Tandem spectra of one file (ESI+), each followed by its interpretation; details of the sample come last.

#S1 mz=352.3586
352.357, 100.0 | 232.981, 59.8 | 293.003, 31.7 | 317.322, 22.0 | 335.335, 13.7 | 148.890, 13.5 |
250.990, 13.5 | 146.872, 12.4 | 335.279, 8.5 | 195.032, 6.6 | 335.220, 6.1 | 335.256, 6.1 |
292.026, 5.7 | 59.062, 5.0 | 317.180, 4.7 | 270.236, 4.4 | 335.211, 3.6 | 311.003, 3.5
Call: Tentative composition C23H46NO+. A better scan would help confirm this. RT 5.1 min.

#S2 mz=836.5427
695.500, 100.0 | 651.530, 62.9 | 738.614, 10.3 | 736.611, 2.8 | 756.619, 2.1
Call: Tentative composition C46H79NO10P+. Likely class: Glycerophospholipids. Estimated probability 0.87. RT 5.7 min.
Peaks:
695.500 C40H72O7P+

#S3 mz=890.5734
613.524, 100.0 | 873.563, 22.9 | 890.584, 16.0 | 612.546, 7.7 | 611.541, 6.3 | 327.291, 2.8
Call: Composition C46H85NO13P+; not identified further. Likely class: Glycerophospholipids. A better scan would help confirm this. Estimated probability 0.93. RT 5.6 min.
Peaks:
890.584 C46H85NO13P+ (precursor)
612.546 C37H75NO3P+
611.541 C41H71O3+

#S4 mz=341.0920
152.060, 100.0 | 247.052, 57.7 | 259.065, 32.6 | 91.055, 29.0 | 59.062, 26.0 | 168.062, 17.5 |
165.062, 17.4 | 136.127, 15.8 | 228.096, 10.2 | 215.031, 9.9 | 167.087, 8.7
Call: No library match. Formula: undetermined. Neutral losses: C6H8O6 to 165.062. Small ions: 91.055 C7H7+. RT 5.2 min.

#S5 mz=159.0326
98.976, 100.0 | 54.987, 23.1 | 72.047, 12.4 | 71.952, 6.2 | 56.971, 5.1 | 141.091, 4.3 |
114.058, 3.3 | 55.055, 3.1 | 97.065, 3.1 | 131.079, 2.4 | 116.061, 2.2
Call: Reads as inorganic or metal-containing ion. Estimated probability 0.80. RT 5.4 min.

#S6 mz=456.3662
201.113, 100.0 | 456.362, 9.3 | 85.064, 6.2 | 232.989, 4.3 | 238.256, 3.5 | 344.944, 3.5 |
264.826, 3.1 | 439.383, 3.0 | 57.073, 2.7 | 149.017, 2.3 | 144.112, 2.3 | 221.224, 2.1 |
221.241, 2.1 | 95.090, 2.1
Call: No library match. Candidate ion formulas, none certain: C26H50NO5+ (38% of fragment height). RT 5.1 min.

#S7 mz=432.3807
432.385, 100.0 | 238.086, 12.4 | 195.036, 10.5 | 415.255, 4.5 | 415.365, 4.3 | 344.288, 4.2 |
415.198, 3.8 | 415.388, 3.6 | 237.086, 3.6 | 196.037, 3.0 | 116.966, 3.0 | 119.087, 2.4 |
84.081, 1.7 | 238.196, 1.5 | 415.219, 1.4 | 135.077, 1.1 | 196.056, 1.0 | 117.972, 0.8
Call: Tentative composition C26H51NNaO2+. Another ion of the same compound would help confirm this. RT 5.3 min.

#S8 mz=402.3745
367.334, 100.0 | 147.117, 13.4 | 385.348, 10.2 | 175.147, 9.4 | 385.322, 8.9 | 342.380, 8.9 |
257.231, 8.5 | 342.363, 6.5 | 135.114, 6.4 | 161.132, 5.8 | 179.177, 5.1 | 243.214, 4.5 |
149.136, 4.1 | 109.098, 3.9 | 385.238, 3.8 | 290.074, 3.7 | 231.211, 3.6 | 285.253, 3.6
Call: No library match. Formula: undetermined. Neutral losses: NH3 to 385.348. Small ions: 147.117 C11H15+. RT 5.5 min.

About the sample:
Organism or sample type: Mus musculus
Strain: BTBR
Time: 36 weeks of age
Material: sciatic nerve
Treatment: control diet
Method: QTOF positive mode
Genotype: wild type
Title: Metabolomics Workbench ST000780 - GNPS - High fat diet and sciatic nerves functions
